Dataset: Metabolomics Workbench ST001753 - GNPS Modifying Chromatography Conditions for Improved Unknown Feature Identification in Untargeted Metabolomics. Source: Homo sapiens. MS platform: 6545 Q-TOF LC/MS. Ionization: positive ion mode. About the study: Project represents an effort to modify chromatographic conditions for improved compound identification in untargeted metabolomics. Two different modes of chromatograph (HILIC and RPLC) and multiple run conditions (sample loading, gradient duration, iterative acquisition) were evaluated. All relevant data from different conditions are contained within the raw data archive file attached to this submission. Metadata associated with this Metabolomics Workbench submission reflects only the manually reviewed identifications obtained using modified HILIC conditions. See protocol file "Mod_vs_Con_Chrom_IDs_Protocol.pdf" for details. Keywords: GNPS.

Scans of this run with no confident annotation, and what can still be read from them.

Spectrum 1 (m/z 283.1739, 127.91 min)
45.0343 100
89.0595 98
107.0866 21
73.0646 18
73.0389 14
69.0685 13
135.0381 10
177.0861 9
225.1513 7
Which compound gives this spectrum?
Tentatively Hexaethylene glycol, OCCOCCOCCOCCOCCOCCO or a related isomer (C12H26O7, [M+H]+). Class: Organooxygen compounds. Estimated probability 0.68.
Assigned peaks: 45.0343 C2H5O+ | 73.0646 C4H9O+ | 89.0595 C4H9O2+ | 107.0866 C8H11+
Structure candidates for C12H26O7 [M+H]+, most likely first: Hexaethylene glycol, OCCOCCOCCOCCOCCOCCO 0.35 | none of these 0.65

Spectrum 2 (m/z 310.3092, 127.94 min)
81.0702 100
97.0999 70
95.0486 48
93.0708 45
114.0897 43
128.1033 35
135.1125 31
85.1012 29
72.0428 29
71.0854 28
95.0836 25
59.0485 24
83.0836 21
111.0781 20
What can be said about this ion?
A weak lead: FA 20:1 amide, C20H39NO, [M+H]+. Estimated probability 0.59.
Assigned peaks: 59.0485 C3H7O+ | 71.0854 C5H11+ | 81.0702 C6H9+ | 85.1012 C6H13+ | 93.0708 C7H9+ | 95.0486 C6H7O+ | 97.0999 C7H13+

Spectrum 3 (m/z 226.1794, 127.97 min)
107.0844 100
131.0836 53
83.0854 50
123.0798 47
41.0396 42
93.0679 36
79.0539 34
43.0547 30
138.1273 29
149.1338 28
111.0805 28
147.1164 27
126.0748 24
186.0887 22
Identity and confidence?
Ion C13H24NO2+, likely [M+H]+ of C13H23NO2; structure open. Estimated probability 0.84.
Assigned peaks: 41.0396 C3H5+ | 43.0547 C3H7+ | 79.0539 C6H7+ | 83.0854 C6H11+ | 107.0844 C8H11+ | 111.0805 C7H11O+ | 123.0798 C8H11O+ | 138.1273 C9H16N+ (C4H8O2 lost) | 147.1164 C11H15+ (C2H9NO2 lost)

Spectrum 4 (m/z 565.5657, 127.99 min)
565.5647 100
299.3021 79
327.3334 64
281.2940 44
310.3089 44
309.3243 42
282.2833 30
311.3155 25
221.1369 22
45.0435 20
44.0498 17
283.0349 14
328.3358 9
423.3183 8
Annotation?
Tentative composition C36H73N2O2+. A better scan would help confirm this.

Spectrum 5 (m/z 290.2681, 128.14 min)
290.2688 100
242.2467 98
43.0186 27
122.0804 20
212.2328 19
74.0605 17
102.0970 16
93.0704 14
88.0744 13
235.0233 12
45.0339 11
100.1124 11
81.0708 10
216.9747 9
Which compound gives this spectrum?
Ion C16H36NO3+, likely [M+H]+ of C16H35NO3; structure open. Estimated probability 0.80.
Assigned peaks: 43.0186 C2H3O+ | 45.0339 C2H5O+ | 74.0605 C3H8NO+ | 81.0708 C6H9+ | 88.0744 C4H10NO+ | 93.0704 C7H9+ | 100.1124 C6H14N+ | 122.0804 C4H12NO3+ | 242.2467 C15H32NO+ (CH4O2 lost) | 290.2688 C16H36NO3+ precursor

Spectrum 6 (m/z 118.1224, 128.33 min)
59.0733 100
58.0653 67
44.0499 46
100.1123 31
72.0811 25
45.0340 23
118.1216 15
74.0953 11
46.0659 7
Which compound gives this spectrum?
[M+H]+ of C6H15NO, probably N,N-Diethylethanolamine, CCN(CC)CCO. Class: Organonitrogen compounds. Estimated probability 0.80.
Assigned peaks: 44.0499 C2H6N+ (C4H10O lost) | 45.0340 C2H5O+ (C4H11N lost) | 46.0659 C2H8N+ (C4H8O lost) | 58.0653 C3H8N+ (C3H8O lost) | 72.0811 C4H10N+ (C2H6O lost) | 74.0953 C4H12N+ (C2H4O lost) | 100.1123 C6H14N+ (H2O lost) | 118.1216 C6H16NO+ precursor
Structure candidates for C6H15NO [M+H]+, most likely first: N,N-Diethylethanolamine, CCN(CC)CCO 0.80 | none of these 0.20

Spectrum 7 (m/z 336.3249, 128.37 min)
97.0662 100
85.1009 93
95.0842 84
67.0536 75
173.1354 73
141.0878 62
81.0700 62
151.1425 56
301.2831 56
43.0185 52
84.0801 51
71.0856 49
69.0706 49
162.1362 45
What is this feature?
Tentative composition C22H42NO+.

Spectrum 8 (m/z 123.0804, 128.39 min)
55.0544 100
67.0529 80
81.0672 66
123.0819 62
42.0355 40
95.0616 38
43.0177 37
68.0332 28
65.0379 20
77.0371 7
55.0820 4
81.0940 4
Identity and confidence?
Small ions: 55.0544 C4H7+, 43.0177 C2H3O+.

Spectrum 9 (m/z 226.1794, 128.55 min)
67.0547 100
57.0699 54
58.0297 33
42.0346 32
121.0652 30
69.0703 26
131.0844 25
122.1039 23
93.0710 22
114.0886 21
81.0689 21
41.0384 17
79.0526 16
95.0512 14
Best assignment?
Ion C13H24NO2+, likely [M+H]+ of C13H23NO2; structure open. Estimated probability 0.84.
Assigned peaks: 41.0384 C3H5+ | 42.0346 C2H4N+ | 57.0699 C4H9+ | 58.0297 C2H4NO+ | 67.0547 C5H7+ | 69.0703 C5H9+ | 81.0689 C6H9+ | 93.0710 C7H9+ | 121.0652 C8H9O+ | 131.0844 C10H11+ (C3H13NO2 lost)

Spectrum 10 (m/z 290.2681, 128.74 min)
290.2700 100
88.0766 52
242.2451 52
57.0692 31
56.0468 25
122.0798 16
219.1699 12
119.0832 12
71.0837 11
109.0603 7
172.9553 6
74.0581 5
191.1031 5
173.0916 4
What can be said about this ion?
Ion formula C16H36NO3+; adduct and structure open. A better scan would help confirm this.

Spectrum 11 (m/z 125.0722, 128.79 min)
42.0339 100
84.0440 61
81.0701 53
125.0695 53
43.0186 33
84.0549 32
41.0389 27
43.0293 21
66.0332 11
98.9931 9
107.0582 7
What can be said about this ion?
Tentative composition C6H9N2O+. Estimated probability 0.67.
Assigned peaks: 41.0389 C3H5+ (C3H4N2O lost) | 42.0339 C2H4N+ (C4H5NO lost) | 43.0186 C2H3O+ (C4H6N2 lost) | 66.0332 C4H4N+ (C2H5NO lost) | 84.0440 C4H6NO+ (C2H3N lost) | 125.0695 C6H9N2O+ precursor

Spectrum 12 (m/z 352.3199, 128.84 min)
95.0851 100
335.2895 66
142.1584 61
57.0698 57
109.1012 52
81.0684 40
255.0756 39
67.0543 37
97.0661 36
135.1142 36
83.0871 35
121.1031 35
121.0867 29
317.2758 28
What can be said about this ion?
Tentative composition C22H42NO2+.

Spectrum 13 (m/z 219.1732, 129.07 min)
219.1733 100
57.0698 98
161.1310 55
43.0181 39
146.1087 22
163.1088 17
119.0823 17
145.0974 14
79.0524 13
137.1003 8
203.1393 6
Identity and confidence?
Tentative composition C15H23O+. This spectrum alone may not be enough to confirm it. Estimated probability 0.60.
Assigned peaks: 43.0181 C2H3O+ | 57.0698 C4H9+ | 146.1087 C11H14+• | 219.1733 C15H23O+ precursor
Structure candidates for C15H22O [M+H]+, most likely first: 3,5-Di-tert-butylbenzaldehyde, CC(C)(C)c1cc(C=O)cc(C(C)(C)C)c1 0.23 | none of these 0.77

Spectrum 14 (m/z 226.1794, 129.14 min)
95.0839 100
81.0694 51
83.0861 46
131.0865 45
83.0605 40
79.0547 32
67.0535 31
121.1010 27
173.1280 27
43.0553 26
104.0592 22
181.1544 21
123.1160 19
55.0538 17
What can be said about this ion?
Ion formula C13H24NO2+; adduct and structure open. Estimated probability 0.93.
Assigned peaks: 43.0553 C3H7+ | 55.0538 C4H7+ | 67.0535 C5H7+ | 79.0547 C6H7+ | 81.0694 C6H9+ | 83.0861 C6H11+ | 121.1010 C9H13+ | 123.1160 C9H15+ | 131.0865 C10H11+ (C3H13NO2 lost)

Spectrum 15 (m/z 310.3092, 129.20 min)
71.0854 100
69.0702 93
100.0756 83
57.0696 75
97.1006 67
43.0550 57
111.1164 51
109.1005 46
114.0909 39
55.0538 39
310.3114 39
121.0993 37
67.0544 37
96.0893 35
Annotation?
Probably FA 20:1 amide, C20H39NO, as [M+H]+. Estimated probability 0.82.
Assigned peaks: 43.0550 C3H7+ | 55.0538 C4H7+ | 57.0696 C4H9+ | 67.0544 C5H7+ | 69.0702 C5H9+ | 71.0854 C5H11+ | 97.1006 C7H13+ | 100.0756 C5H10NO+ | 109.1005 C8H13+ | 111.1164 C8H15+ | 114.0909 C6H12NO+ | 310.3114 C20H40NO+ precursor

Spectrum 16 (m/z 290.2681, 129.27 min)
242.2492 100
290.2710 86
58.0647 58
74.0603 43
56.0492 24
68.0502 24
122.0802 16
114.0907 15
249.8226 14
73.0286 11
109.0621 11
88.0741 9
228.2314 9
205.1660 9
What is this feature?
Ion C16H36NO3+, likely [M+H]+ of C16H35NO3; structure open. Estimated probability 0.84.
Assigned peaks: 56.0492 C3H6N+ | 58.0647 C3H8N+ | 68.0502 C4H6N+ | 73.0286 C3H5O2+ | 74.0603 C3H8NO+ | 114.0907 C6H12NO+ | 122.0802 C4H12NO3+ | 228.2314 C14H30NO+ (C2H6O2 lost) | 242.2492 C15H32NO+ (CH4O2 lost) | 290.2710 C16H36NO3+ precursor
Structure candidates, most likely first: 16-hydroxypalmitic acid, O=C(O)CCCCCCCCCCCCCCCO as [M+NH4]+ 0.18 | N,N-bis(2-hydroxyethyl)dodecan-1-amine oxide, CCCCCCCCCCCC[N+]([O-])(CCO)CCO as [M+H]+ 0.05 | none of these 0.77

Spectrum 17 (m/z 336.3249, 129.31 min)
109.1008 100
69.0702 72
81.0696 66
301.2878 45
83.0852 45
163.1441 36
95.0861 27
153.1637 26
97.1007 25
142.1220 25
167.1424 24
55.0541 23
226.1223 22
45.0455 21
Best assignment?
Tentative composition C22H42NO+. Estimated probability 0.83.
Assigned peaks: 55.0541 C4H7+ | 69.0702 C5H9+ | 81.0696 C6H9+ | 83.0852 C6H11+ | 95.0861 C7H11+ | 97.1007 C7H13+ | 109.1008 C8H13+ | 142.1220 C8H16NO+ | 153.1637 C11H21+ | 167.1424 C11H19O+ | 301.2878 C22H37+ (H2O + NH3 lost)

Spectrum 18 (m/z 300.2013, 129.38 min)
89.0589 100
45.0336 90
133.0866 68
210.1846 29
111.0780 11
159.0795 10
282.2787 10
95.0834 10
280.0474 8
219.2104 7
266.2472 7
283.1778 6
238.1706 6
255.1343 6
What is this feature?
[M+NH4]+ of C12H26O7, probably Hexaethylene glycol, OCCOCCOCCOCCOCCOCCO. Estimated probability 0.87.
Assigned peaks: 45.0336 C2H5O+ | 89.0589 C4H9O2+ | 133.0866 C6H13O3+ | 159.0795 C11H11O+
Structure candidates for C12H26O7 [M+NH4]+, most likely first: Hexaethylene glycol, OCCOCCOCCOCCOCCOCCO 0.87 | none of these 0.13

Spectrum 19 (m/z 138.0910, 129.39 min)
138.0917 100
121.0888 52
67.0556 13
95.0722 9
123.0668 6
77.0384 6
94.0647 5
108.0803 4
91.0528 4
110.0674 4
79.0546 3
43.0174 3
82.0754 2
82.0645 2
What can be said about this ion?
Ion C8H12NO+, likely [M+H]+ of C8H11NO; structure open. Estimated probability 0.71.
Assigned peaks: 43.0174 C2H3O+ (C6H9N lost) | 77.0384 C6H5+ (C2H7NO lost) | 79.0546 C6H7+ (C2H5NO lost) | 82.0645 C5H8N+ (C3H4O lost) | 94.0647 C6H8N+ (C2H4O lost) | 108.0803 C7H10N+ (CH2O lost) | 121.0888 C8H11N+• | 123.0668 C7H9NO+• | 138.0917 C8H12NO+ precursor
Structure candidates for C8H12NO [M]+, most likely first: 1-hydroxy-3,4,5-trimethylpyridin-1-ium, Cc1c[n+](O)cc(C)c1C 0.09 | 1-hydroxy-2,4,5-trimethylpyridin-1-ium, Cc1cc(C)[n+](O)cc1C 0.06 | 1-hydroxy-2,4,6-trimethylpyridin-1-ium, Cc1cc(C)[n+](O)c(C)c1 0.06 | 1-hydroxy-2,3,4-trimethylpyridin-1-ium, Cc1cc[n+](O)c(C)c1C 0.05 | none of these 0.74

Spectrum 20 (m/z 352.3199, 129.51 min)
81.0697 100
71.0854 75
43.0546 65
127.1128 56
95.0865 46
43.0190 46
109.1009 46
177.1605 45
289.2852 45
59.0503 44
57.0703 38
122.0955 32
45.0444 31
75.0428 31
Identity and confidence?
Tentative composition C22H42NO2+. Estimated probability 0.68.
Assigned peaks: 43.0190 C2H3O+ | 43.0546 C3H7+ | 57.0703 C4H9+ | 59.0503 C3H7O+ | 71.0854 C5H11+ | 75.0428 C3H7O2+ | 81.0697 C6H9+ | 95.0865 C7H11+ | 109.1009 C8H13+ | 122.0955 C8H12N+ | 127.1128 C8H15O+

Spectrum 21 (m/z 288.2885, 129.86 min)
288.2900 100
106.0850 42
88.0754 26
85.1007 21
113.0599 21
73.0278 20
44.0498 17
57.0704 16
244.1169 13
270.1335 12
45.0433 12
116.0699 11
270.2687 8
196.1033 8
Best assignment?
Ion C17H38NO2+, likely [M+H]+ of C17H37NO2; structure open. Estimated probability 0.73.
Assigned peaks: 44.0498 C2H6N+ | 57.0704 C4H9+ | 73.0278 C3H5O2+ | 85.1007 C6H13+ | 88.0754 C4H10NO+ | 106.0850 C4H12NO2+ | 288.2900 C17H38NO2+ precursor
Structure candidates for C17H34O2 [M+NH4]+, most likely first: Methyl hexadecanoate, CCCCCCCCCCCCCCCC(=O)OC 0.19 | FA 17:0, CCCCCCCCCCCCCCCCC(=O)O 0.04 | none of these 0.77

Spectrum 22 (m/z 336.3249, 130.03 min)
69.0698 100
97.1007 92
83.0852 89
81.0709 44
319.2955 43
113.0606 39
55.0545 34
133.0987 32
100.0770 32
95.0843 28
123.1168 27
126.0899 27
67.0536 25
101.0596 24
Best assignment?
A weak lead: FA 22:2 amide, C22H41NO, [M+H]+. Estimated probability 0.58.
Assigned peaks: 55.0545 C4H7+ | 67.0536 C5H7+ | 69.0698 C5H9+ | 81.0709 C6H9+ | 83.0852 C6H11+ | 95.0843 C7H11+ | 97.1007 C7H13+ | 123.1168 C9H15+

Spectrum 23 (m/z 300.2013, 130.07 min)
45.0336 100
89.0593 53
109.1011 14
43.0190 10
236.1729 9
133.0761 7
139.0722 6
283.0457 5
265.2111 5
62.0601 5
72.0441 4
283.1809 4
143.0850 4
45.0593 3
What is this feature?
[M+NH4]+ of C12H26O7; best candidate, uncertain: Hexaethylene glycol, OCCOCCOCCOCCOCCOCCO. Class: Organooxygen compounds. Estimated probability 0.65.
Assigned peaks: 43.0190 C2H3O+ | 45.0336 C2H5O+ | 89.0593 C4H9O2+ | 109.1011 C8H13+
Structure candidates for C12H26O7 [M+NH4]+, most likely first: Hexaethylene glycol, OCCOCCOCCOCCOCCOCCO 0.65 | none of these 0.35

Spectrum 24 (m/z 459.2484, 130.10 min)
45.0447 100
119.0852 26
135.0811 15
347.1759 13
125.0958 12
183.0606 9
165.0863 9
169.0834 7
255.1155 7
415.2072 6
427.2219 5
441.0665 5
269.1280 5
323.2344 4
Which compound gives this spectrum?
Small ions: 135.0811 C9H11O+, 119.0852 C9H11+.

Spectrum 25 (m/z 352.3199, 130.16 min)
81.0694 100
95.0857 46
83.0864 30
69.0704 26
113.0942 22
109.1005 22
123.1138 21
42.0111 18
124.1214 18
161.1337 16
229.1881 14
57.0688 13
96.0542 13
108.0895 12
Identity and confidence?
Tentative composition C22H42NO2+. Estimated probability 0.82.
Assigned peaks: 57.0688 C4H9+ | 69.0704 C5H9+ | 81.0694 C6H9+ | 83.0864 C6H11+ | 95.0857 C7H11+ | 109.1005 C8H13+

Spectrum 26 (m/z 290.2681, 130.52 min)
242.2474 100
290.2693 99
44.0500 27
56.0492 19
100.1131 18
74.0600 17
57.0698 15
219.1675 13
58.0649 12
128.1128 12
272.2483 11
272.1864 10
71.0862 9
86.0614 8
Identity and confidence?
Ion C16H36NO3+, likely [M+H]+ of C16H35NO3; structure open. Estimated probability 0.70.
Assigned peaks: 44.0500 C2H6N+ | 56.0492 C3H6N+ | 57.0698 C4H9+ | 58.0649 C3H8N+ | 71.0862 C5H11+ | 74.0600 C3H8NO+ | 100.1131 C6H14N+ | 242.2474 C15H32NO+ (CH4O2 lost) | 290.2693 C16H36NO3+ precursor
Structure candidates for C16H35NO3 [M+H]+, most likely first: N,N-bis(2-hydroxyethyl)dodecan-1-amine oxide, CCCCCCCCCCCC[N+]([O-])(CCO)CCO 0.29 | none of these 0.71

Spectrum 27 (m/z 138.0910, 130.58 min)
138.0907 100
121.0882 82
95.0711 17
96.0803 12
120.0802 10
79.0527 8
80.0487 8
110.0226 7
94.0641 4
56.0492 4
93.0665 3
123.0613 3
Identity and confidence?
Ion C8H12NO+, likely [M+H]+ of C8H11NO; structure open. Estimated probability 0.83.
Assigned peaks: 56.0492 C3H6N+ (C5H6O lost) | 80.0487 C5H6N+ (C3H6O lost) | 94.0641 C6H8N+ (C2H4O lost) | 96.0803 C6H10N+ (C2H2O lost) | 120.0802 C8H10N+ (H2O lost) | 121.0882 C8H11N+• | 138.0907 C8H12NO+ precursor

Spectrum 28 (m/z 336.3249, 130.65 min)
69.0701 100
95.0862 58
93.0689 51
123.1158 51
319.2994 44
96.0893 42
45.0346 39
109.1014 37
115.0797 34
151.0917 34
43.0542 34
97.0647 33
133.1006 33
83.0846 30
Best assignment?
A weak lead: FA 22:2 amide, C22H41NO, [M+H]+. Estimated probability 0.74.
Assigned peaks: 43.0542 C3H7+ | 45.0346 C2H5O+ | 69.0701 C5H9+ | 83.0846 C6H11+ | 93.0689 C7H9+ | 95.0862 C7H11+ | 97.0647 C6H9O+ | 109.1014 C8H13+ | 123.1158 C9H15+ | 133.1006 C10H13+ | 319.2994 C22H39O+ (NH3 lost)

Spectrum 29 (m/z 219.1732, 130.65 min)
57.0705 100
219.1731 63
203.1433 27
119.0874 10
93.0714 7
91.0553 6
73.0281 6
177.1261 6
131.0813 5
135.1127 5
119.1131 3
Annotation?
Ion C15H23O+, likely [M+H]+ of C15H22O; structure open. Estimated probability 0.76.
Assigned peaks: 57.0705 C4H9+ | 91.0553 C7H7+ | 177.1261 C12H17O+ (C3H6 lost) | 203.1433 C14H19O+ (CH4 lost) | 219.1731 C15H23O+ precursor
Structure candidates for C15H22O [M+H]+, most likely first: 3,5-Di-tert-butylbenzaldehyde, CC(C)(C)c1cc(C=O)cc(C(C)(C)C)c1 0.09 | 1-(4-tert-butylphenyl)-2,2-dimethylpropan-1-one, CC(C)(C)C(=O)c1ccc(C(C)(C)C)cc1 0.03 | none of these 0.88
